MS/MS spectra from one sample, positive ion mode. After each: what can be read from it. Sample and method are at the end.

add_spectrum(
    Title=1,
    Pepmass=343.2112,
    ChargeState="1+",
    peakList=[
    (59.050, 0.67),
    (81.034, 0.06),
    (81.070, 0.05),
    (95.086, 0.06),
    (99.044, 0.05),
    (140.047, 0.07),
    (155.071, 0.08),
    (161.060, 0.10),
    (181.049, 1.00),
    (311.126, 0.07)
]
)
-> Tentative composition C18H31O6+. Another ion of the same compound would help confirm this. Confidence 0.85. Retention 3.8 min.
Annotated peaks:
- 59.050: C3H7O+
- 81.034: C5H5O+
- 81.070: C6H9+
- 95.086: C7H11+
- 99.044: C5H7O2+
- 155.071: C8H11O3+
- 161.060: C10H9O2+
- 181.049: C9H9O4+

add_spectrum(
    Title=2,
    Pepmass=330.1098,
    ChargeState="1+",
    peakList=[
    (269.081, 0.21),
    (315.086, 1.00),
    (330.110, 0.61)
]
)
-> Reads as metal adduct ion. Confidence 0.59. Retention 3.9 min.

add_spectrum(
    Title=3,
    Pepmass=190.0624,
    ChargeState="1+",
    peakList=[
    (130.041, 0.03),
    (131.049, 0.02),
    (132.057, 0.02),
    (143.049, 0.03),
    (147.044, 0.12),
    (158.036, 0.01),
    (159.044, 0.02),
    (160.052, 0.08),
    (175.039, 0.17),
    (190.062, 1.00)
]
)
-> Likely calcium adduct ion: CaC5H14N2O3+. Confidence 0.70. Retention 3.9 min.

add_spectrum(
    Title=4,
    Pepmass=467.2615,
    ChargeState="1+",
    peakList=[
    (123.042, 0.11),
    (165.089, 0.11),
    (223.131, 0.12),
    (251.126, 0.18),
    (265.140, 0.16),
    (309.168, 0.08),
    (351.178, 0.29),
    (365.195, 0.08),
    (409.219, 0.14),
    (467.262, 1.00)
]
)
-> Likely formula C23H40O8 ([M+Na]+, ion C23H40NaO8+). This scan alone may not settle the call. Confidence 0.91. Retention 3.9 min.
Annotated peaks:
- 123.042: C5H8NaO2+
- 165.089: C8H14NaO2+
- 223.131: C11H20NaO3+
- 251.126: C12H20NaO4+
- 265.140: C13H22NaO4+
- 309.168: C15H26NaO5+
- 351.178: C17H28NaO6+
- 365.195: C20H29O6+
- 409.219: C20H34NaO7+ (C3H6O lost)
- 467.262: C23H40NaO8+ precursor

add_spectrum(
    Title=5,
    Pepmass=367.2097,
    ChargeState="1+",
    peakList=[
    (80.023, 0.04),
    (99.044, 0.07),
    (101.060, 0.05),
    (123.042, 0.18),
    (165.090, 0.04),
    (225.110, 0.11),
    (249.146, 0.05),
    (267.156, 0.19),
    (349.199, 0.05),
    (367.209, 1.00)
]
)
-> Tentative composition C18H32NaO6+. Another ion of the same compound would help confirm this. Confidence 0.85. Retention 3.9 min.
Annotated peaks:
- 99.044: C5H7O2+
- 101.060: C5H9O2+
- 123.042: C5H8NaO2+
- 165.090: C10H13O2+
- 225.110: C10H18NaO4+
- 249.146: C13H22NaO3+
- 267.156: C13H24NaO4+
- 349.199: C18H30NaO5+ (H2O lost)
- 367.209: C18H32NaO6+ precursor

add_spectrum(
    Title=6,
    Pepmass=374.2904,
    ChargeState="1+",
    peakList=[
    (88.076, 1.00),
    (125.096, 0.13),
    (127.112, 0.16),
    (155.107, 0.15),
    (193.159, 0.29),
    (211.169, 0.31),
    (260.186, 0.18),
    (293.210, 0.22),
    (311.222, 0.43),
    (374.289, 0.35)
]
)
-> Tentative composition C20H40NO5+. Confidence 0.59. Retention 4.0 min.
Annotated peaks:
- 88.076: C4H10NO+
- 125.096: C8H13O+
- 127.112: C8H15O+
- 155.107: C9H15O2+
- 193.159: C13H21O+
- 211.169: C13H23O2+
- 260.186: C13H26NO4+
- 311.222: C18H31O4+ (C2H9NO lost)
- 374.289: C20H40NO5+ precursor

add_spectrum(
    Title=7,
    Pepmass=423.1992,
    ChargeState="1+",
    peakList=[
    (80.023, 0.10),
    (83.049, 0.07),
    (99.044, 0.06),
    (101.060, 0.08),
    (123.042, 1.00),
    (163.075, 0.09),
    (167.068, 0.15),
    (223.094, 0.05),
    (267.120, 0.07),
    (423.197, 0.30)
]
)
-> Tentative composition C20H32NaO8+. Another ion of the same compound would help confirm this. Confidence 0.51. Retention 4.1 min.
Annotated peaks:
- 83.049: C5H7O+
- 99.044: C5H7O2+
- 101.060: C5H9O2+
- 123.042: C5H8NaO2+
- 163.075: C10H11O2+
- 167.068: C7H12NaO3+
- 223.094: C10H16NaO4+
- 267.120: C12H20NaO5+
- 423.197: C20H32NaO8+ precursor

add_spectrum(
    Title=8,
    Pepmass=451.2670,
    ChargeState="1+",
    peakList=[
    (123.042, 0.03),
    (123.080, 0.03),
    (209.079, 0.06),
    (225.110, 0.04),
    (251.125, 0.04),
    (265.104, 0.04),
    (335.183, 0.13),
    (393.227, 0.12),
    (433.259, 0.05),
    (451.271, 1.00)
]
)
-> Candidate ion formulas, none certain: C23H40NaO7+, score 0.64. Top candidate: [M+Na]+ of C23H40O7. Under C23H40NaO7+: fragment formulas: 335.183 C17H28NaO5+, 265.104 C12H18NaO5+, 251.125 C12H20NaO4+, 225.110 C10H18NaO4+, 209.079 C9H14NaO4+, 123.080 C8H11O+, 123.042 C5H8NaO2+. Retention 4.1 min.

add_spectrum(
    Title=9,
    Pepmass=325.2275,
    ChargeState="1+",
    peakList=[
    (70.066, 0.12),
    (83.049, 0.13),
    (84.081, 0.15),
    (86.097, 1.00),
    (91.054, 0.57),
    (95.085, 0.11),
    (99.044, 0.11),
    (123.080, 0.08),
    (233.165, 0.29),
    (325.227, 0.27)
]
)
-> Likely Denatonium, CC[N+](CC)(CC(=O)Nc1c(C)cccc1C)Cc1ccccc1 (C21H29N2O, [M]+). Confidence 0.80. Retention 4.1 min.
Annotated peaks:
- 70.066: C4H8N+
- 83.049: C5H7O+
- 84.081: C5H10N+
- 86.097: C5H12N+
- 91.054: C7H7+ benzyl/tropylium
- 95.085: C7H11+
- 123.080: C8H11O+
- 233.165: C14H21N2O+ (C7H8 lost)
- 325.227: C21H29N2O+ precursor
Chance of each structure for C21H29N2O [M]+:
- 80% Denatonium, CC[N+](CC)(CC(=O)Nc1c(C)cccc1C)Cc1ccccc1
- 20% something else

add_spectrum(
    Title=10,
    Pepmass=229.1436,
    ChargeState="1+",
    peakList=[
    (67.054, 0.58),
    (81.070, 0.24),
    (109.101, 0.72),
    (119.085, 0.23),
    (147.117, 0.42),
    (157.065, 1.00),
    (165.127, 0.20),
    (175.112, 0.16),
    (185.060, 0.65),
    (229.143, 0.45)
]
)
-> Composition C12H21O4+; not identified further. This scan alone may not settle the call. Confidence 0.97. Retention 4.1 min.
Annotated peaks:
- 67.054: C5H7+
- 81.070: C6H9+
- 109.101: C8H13+
- 119.085: C9H11+
- 147.117: C11H15+ (CH6O4 lost)
- 165.127: C11H17O+ (CH2O2 + H2O lost)
- 175.112: C12H15O+ (3 H2O lost)
- 229.143: C12H21O4+ precursor

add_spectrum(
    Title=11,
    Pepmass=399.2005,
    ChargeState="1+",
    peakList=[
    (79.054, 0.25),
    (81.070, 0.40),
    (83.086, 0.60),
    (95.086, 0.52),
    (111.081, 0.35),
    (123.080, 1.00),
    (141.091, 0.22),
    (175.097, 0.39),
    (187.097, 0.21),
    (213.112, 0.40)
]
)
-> Tentative composition C20H31O8+. Confidence 0.78. Retention 4.1 min.
Annotated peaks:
- 79.054: C6H7+
- 81.070: C6H9+
- 83.086: C6H11+
- 95.086: C7H11+
- 111.081: C7H11O+
- 123.080: C8H11O+
- 141.091: C8H13O2+
- 175.097: C8H15O4+
- 187.097: C9H15O4+
- 213.112: C11H17O4+

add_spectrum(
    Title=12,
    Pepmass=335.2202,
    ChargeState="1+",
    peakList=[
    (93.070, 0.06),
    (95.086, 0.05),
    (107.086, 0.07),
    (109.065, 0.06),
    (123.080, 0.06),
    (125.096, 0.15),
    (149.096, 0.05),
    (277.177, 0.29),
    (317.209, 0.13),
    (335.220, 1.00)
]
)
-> Tentative composition C20H31O4+. This scan alone may not settle the call. Confidence 0.81. Retention 4.1 min.
Annotated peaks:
- 93.070: C7H9+
- 95.086: C7H11+
- 107.086: C8H11+
- 109.065: C7H9O+
- 123.080: C8H11O+
- 125.096: C8H13O+
- 149.096: C10H13O+
- 335.220: C20H31O4+ precursor

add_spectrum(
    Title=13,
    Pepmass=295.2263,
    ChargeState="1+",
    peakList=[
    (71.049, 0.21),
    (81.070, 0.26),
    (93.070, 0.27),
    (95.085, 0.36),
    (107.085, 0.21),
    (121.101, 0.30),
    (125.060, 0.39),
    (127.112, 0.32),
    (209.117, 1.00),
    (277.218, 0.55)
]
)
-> Fragments with one fitting formula: 127.112 C8H15O+, 125.060 C7H9O2+, 107.085 C8H11+, 95.085 C7H11+, 93.070 C7H9+, 81.070 C6H9+, 71.049 C4H7O+. Retention 4.1 min.

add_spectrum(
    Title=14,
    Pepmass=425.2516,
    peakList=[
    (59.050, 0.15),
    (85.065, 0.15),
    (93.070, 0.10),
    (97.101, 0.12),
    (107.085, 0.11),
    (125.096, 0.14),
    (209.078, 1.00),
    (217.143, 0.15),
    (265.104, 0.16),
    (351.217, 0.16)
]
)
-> Fragments with one fitting formula: 125.096 C8H13O+, 107.085 C8H11+, 97.101 C7H13+, 93.070 C7H9+, 85.065 C5H9O+, 59.050 C3H7O+. Retention 4.1 min.

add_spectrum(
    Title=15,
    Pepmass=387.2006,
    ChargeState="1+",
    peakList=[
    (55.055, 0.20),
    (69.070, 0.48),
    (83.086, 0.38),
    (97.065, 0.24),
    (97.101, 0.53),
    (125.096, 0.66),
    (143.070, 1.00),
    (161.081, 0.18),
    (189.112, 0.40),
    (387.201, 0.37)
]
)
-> Likely formula C19H30O8 ([M+H]+, ion C19H31O8+). Confidence 0.80. Retention 4.1 min.
Annotated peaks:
- 55.055: C4H7+
- 69.070: C5H9+
- 83.086: C6H11+
- 97.065: C6H9O+
- 97.101: C7H13+
- 125.096: C8H13O+
- 143.070: C7H11O3+
- 161.081: C7H13O4+
- 189.112: C9H17O4+
- 387.201: C19H31O8+ precursor

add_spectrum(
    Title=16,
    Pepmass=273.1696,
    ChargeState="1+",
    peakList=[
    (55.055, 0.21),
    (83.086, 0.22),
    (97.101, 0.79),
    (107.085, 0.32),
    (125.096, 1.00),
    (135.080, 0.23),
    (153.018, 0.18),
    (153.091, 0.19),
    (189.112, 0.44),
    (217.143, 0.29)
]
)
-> Likely formula C14H24O5 ([M+H]+, ion C14H25O5+). Confidence 0.82. Retention 4.2 min.
Annotated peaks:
- 55.055: C4H7+
- 83.086: C6H11+
- 97.101: C7H13+
- 107.085: C8H11+
- 125.096: C8H13O+
- 135.080: C9H11O+
- 153.091: C9H13O2+
- 189.112: C9H17O4+ (C5H8O lost)
- 217.143: C11H21O4+ (C3H4O lost)

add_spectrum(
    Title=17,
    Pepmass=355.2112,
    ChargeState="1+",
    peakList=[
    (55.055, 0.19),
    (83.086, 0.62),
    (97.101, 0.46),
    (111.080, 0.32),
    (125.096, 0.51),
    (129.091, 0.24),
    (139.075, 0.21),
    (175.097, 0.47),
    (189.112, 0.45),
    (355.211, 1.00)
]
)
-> Tentative composition C19H31O6+. Confidence 0.88. Retention 4.2 min.
Annotated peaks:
- 55.055: C4H7+
- 83.086: C6H11+
- 97.101: C7H13+
- 111.080: C7H11O+
- 125.096: C8H13O+
- 129.091: C7H13O2+
- 139.075: C8H11O2+
- 175.097: C8H15O4+
- 189.112: C9H17O4+
- 355.211: C19H31O6+ precursor

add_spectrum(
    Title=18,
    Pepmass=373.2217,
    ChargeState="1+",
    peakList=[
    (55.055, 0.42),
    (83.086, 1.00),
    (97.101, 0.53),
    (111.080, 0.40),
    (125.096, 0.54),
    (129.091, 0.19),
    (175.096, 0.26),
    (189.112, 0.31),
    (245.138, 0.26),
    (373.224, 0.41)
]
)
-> Tentative composition C19H33O7+. Confidence 0.88. Retention 4.2 min.
Annotated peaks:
- 55.055: C4H7+
- 83.086: C6H11+
- 97.101: C7H13+
- 111.080: C7H11O+
- 125.096: C8H13O+
- 129.091: C7H13O2+
- 175.096: C8H15O4+
- 189.112: C9H17O4+
- 245.138: C12H21O5+
- 373.224: C19H33O7+ precursor

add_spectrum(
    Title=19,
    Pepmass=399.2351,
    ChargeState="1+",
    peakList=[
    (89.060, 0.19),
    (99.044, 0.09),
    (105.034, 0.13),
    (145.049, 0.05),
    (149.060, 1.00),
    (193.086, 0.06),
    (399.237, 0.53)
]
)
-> Likely formula C19H36O7 ([M+Na]+, ion C19H36NaO7+). This scan alone may not settle the call. Confidence 0.74. Retention 4.2 min.
Annotated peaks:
- 89.060: C4H9O2+
- 99.044: C5H7O2+
- 105.034: C7H5O+
- 145.049: C6H9O4+
- 149.060: C9H9O2+
- 193.086: C11H13O3+
- 399.237: C19H36NaO7+ precursor

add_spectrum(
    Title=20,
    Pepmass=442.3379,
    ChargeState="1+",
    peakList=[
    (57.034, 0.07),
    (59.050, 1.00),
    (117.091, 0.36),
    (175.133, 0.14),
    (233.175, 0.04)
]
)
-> Likely PPG (7), CC(O)COC(C)COC(C)COC(C)COC(C)COC(C)COC(C)CO (C21H44O8, [M+NH4]+). Class: Organooxygen compounds. Confidence 0.86. Retention 4.2 min.
Annotated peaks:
- 57.034: C3H5O+
- 59.050: C3H7O+
- 117.091: C6H13O2+
- 175.133: C9H19O3+
- 233.175: C12H25O4+
Chance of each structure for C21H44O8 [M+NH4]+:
- 86% PPG (7), CC(O)COC(C)COC(C)COC(C)COC(C)COC(C)COC(C)CO
- 3% CC(O)COCC(C)OCC(C)OCC(C)OCC(C)OCC(C)OCC(C)O
- 11% something else

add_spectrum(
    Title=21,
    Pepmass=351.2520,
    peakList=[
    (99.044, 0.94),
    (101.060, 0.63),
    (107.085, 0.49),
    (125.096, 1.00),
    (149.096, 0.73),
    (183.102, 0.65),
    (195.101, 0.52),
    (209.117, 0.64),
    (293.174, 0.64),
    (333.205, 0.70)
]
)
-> Tentative composition C21H35O4+. Confidence 0.80. Retention 4.2 min.
Annotated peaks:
- 99.044: C5H7O2+
- 101.060: C5H9O2+
- 107.085: C8H11+
- 125.096: C8H13O+
- 149.096: C10H13O+
- 183.102: C10H15O3+
- 195.101: C11H15O3+
- 209.117: C12H17O3+
- 293.174: C17H25O4+ (C4H10 lost)

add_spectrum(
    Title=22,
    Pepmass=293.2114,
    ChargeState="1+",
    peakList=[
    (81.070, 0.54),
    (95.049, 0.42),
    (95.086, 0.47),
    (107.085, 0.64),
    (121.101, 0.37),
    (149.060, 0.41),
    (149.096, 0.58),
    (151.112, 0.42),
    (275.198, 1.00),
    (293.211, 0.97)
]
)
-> Composition C18H29O3+; not identified further. Confidence 1.00. Retention 4.3 min.
Annotated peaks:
- 81.070: C6H9+
- 95.049: C6H7O+
- 95.086: C7H11+
- 107.085: C8H11+
- 149.060: C9H9O2+
- 149.096: C10H13O+
- 151.112: C10H15O+
- 293.211: C18H29O3+ precursor

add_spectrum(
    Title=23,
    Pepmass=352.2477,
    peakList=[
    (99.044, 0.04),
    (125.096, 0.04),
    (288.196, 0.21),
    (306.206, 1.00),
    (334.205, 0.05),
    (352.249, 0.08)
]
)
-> Likely formula C20H33NO4 ([M+H]+, ion C20H34NO4+). Confidence 0.76. Retention 4.3 min.
Annotated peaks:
- 99.044: C5H7O2+
- 125.096: C8H13O+
- 288.196: C18H26NO2+ (C2H8O2 lost)
- 306.206: C18H28NO3+ (C2H6O lost)
- 352.249: C20H34NO4+ precursor
Chance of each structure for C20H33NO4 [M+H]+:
- 8% CCOC1OC(C(=O)NC2CC2)=CC(C2CCCCC2)C1CCCO
- 5% CCCCCC(O)C=Cc1ocnc1CCCCCCC(=O)OCC (in silico)
- 3% CCOC1OC(C(=O)NCC2CC2)=CC(C2CCCC2)C1CCCO
- 3% CCCC(=NOCC)C1=C(O)CC2(CCC(C(C)(C)C)CC2)OC1=O
- 81% something else

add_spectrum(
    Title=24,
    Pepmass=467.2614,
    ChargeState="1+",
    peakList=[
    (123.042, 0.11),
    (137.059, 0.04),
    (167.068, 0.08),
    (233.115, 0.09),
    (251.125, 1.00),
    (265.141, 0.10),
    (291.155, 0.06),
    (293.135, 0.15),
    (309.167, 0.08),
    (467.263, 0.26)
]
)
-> Tentative composition C23H40NaO8+. Confidence 0.70. Retention 4.3 min.
Annotated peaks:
- 123.042: C5H8NaO2+
- 137.059: C8H9O2+
- 167.068: C7H12NaO3+
- 233.115: C12H18NaO3+
- 251.125: C12H20NaO4+
- 265.141: C13H22NaO4+
- 293.135: C14H22NaO5+
- 309.167: C15H26NaO5+
- 467.263: C23H40NaO8+ precursor

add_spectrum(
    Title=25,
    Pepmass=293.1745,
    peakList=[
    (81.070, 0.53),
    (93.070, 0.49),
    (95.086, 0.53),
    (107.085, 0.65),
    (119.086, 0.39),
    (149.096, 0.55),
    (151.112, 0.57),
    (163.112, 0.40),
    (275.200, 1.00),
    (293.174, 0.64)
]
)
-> Composition C17H25O4+; not identified further. Confidence 0.99. Retention 4.3 min.
Annotated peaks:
- 81.070: C6H9+
- 93.070: C7H9+
- 95.086: C7H11+
- 107.085: C8H11+
- 119.086: C9H11+
- 149.096: C10H13O+
- 151.112: C10H15O+
- 163.112: C11H15O+
- 293.174: C17H25O4+ precursor

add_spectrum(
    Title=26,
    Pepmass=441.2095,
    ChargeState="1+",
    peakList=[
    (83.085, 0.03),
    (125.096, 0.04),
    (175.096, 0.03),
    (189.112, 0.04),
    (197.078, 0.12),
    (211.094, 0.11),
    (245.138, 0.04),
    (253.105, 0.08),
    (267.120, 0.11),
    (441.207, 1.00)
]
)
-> Tentative composition C20H34NaO9+. Retention 4.3 min.
Annotated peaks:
- 83.085: C6H11+
- 125.096: C8H13O+
- 175.096: C8H15O4+
- 189.112: C9H17O4+
- 197.078: C8H14NaO4+
- 211.094: C9H16NaO4+
- 245.138: C12H21O5+
- 253.105: C11H18NaO5+
- 267.120: C12H20NaO5+
- 441.207: C20H34NaO9+ precursor

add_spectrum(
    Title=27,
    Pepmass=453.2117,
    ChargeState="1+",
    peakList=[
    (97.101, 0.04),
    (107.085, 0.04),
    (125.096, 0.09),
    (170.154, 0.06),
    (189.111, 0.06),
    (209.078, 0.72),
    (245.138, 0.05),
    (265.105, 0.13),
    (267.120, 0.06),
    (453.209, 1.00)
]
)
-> Fragments with one fitting formula: 170.154 C10H20NO+, 125.096 C8H13O+, 107.085 C8H11+, 97.101 C7H13+. Retention 4.3 min.

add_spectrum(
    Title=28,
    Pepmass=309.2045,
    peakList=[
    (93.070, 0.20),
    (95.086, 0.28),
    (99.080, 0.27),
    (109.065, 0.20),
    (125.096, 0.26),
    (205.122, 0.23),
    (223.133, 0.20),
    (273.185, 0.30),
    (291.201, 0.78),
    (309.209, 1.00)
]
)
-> Fragments with one fitting formula: 125.096 C8H13O+, 109.065 C7H9O+, 99.080 C6H11O+, 95.086 C7H11+, 93.070 C7H9+. Retention 4.4 min.

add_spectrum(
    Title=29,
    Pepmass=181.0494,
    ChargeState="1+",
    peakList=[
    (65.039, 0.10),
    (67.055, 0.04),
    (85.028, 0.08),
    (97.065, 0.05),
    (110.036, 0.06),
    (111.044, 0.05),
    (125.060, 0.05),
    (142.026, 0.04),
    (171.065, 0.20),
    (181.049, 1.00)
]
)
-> [M+H-H2O]+ of C9H10O5; best candidate, uncertain: Syringic acid, COc1cc(C(=O)O)cc(OC)c1O. Confidence 0.56. Retention 4.4 min.
Annotated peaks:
- 65.039: C5H5+
- 67.055: C5H7+
- 85.028: C4H5O2+ (C5H4O2 lost)
- 97.065: C6H9O+ (C3O3 lost)
- 110.036: C6H6O2+•
- 111.044: C6H7O2+ (C3H2O2 lost)
- 125.060: C7H9O2+ (C2O2 lost)
- 142.026: C6H6O4+•
- 181.049: C9H9O4+ precursor
Chance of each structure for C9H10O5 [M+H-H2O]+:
- 56% Syringic acid, COc1cc(C(=O)O)cc(OC)c1O
- 5% 3-Hydroxy-4,5-dimethoxybenzoic acid, COc1cc(C(=O)O)cc(O)c1OC
- 39% something else

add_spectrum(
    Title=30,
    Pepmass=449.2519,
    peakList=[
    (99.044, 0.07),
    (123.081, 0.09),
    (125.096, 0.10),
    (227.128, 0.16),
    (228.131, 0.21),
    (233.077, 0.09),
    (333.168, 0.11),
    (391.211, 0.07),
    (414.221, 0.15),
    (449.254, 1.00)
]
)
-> Fragments with one fitting formula: 125.096 C8H13O+, 123.081 C8H11O+, 99.044 C5H7O2+. Retention 4.4 min.

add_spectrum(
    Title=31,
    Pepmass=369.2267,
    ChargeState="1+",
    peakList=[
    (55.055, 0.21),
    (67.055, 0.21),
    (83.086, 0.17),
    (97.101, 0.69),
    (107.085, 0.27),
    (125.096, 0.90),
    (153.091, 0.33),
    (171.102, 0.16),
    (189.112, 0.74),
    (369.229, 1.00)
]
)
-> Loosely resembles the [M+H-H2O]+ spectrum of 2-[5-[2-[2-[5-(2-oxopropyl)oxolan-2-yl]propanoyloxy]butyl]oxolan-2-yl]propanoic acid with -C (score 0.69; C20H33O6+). Candidate ion formulas, none certain: C20H33O6+, score 0.72. Under C20H33O6+: main product ions: 189.112 C9H17O4+, 171.102 C9H15O3+, 153.091 C9H13O2+, 125.096 C8H13O+, 107.085 C8H11+, 97.101 C7H13+, 83.086 C6H11+, 67.055 C5H7+, 55.055 C4H7+. Retention 4.4 min.

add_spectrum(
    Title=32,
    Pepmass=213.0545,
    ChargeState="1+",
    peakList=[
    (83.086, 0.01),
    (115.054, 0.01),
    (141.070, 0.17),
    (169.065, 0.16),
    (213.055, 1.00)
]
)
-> [M+H]+ of C13H8O3; best candidate, uncertain: urolithin B, O=c1oc2cc(O)ccc2c2ccccc12. Class: Coumarins and derivatives. Confidence 0.54. Retention 4.4 min.
Annotated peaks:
- 115.054: C9H7+ (C4H2O3 lost)
- 141.070: C11H9+ (C2O3 lost)
- 169.065: C12H9O+ (CO2 lost)
- 213.055: C13H9O3+ precursor
Chance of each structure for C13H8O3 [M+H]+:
- 54% urolithin B, O=c1oc2cc(O)ccc2c2ccccc12
- 4% benzo[d][1,3]benzodioxepin-6-one, O=C1Oc2ccccc2-c2ccccc2O1
- 3% O=C1Oc2ccc(cc2)-c2cccc(c2)O1
- 39% something else

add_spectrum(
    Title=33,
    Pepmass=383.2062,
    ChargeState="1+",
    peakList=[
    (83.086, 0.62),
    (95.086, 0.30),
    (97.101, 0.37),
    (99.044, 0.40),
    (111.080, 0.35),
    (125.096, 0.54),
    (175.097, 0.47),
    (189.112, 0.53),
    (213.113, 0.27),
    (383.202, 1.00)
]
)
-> Fragments with one fitting formula: 125.096 C8H13O+, 111.080 C7H11O+, 99.044 C5H7O2+, 97.101 C7H13+, 95.086 C7H11+, 83.086 C6H11+. Retention 4.4 min.

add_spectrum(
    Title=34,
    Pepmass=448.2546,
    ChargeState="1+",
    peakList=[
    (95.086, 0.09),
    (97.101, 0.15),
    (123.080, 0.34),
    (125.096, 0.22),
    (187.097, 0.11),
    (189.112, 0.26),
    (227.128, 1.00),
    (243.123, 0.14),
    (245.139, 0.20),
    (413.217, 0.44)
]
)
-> Tentative composition C21H38NO9+. Retention 4.4 min.
Annotated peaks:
- 95.086: C7H11+
- 97.101: C7H13+
- 123.080: C8H11O+
- 125.096: C8H13O+
- 187.097: C9H15O4+
- 189.112: C9H17O4+
- 227.128: C12H19O4+
- 243.123: C12H19O5+
- 245.139: C12H21O5+
- 413.217: C21H33O8+ (H2O + NH3 lost)

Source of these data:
Source given for the study: environmental samples
MS platform: Q Exactive
Study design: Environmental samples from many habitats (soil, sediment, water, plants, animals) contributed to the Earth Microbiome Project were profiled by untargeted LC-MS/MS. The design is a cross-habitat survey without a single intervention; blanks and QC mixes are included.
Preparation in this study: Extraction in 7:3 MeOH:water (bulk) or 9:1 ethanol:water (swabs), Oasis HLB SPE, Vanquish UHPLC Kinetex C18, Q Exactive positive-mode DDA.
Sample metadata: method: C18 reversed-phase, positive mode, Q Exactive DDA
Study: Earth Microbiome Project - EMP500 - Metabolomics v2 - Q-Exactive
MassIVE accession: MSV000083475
